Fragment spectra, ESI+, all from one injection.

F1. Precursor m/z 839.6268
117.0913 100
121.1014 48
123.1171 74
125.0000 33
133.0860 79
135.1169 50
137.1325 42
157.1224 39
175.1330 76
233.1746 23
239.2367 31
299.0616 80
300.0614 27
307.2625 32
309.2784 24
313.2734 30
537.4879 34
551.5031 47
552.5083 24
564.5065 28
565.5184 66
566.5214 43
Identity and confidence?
By mass alone: 137.1325 C10H17+, 135.1169 C10H15+, 123.1171 C9H15+, 121.1014 C9H13+, 117.0913 C6H13O2+. No confident formula. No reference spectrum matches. Retention time: 35.6 min.

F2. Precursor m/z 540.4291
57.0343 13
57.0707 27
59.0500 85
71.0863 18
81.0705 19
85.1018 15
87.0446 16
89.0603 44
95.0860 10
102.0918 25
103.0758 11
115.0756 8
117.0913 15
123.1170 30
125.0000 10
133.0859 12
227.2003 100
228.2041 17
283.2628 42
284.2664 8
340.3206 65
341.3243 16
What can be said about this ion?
By mass alone: 123.1170 C9H15+, 117.0913 C6H13O2+, 115.0756 C6H11O2+, 103.0758 C5H11O2+, 102.0918 C5H12NO+, 95.0860 C7H11+, 89.0603 C4H9O2+, 87.0446 C4H7O2+, 85.1018 C6H13+, 81.0705 C6H9+, 71.0863 C5H11+, 59.0500 C3H7O+, 57.0707 C4H9+, 57.0343 C3H5O+. Often a marker: 89.0603 (polyethylene glycol unit); isomers are possible. No confident formula. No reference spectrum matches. Retention time: 35.7 min.

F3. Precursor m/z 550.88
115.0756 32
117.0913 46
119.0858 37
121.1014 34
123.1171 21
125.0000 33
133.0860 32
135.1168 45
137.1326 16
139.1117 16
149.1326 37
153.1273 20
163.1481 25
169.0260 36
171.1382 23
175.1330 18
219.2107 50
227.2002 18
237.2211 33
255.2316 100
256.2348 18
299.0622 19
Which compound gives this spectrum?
By mass alone: 163.1481 C12H19+, 149.1326 C11H17+, 137.1326 C10H17+, 135.1168 C10H15+, 123.1171 C9H15+, 121.1014 C9H13+, 119.0858 C9H11+, 117.0913 C6H13O2+, 115.0756 C6H11O2+. No confident formula. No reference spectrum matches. Retention time: 35.6 min.

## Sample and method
Organism or sample type: Theonella swinhoei
Mass spectrometer: Q Exactive
Preparation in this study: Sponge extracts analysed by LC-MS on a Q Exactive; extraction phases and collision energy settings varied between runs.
Project: Theonella swinhoei (white chemotype)
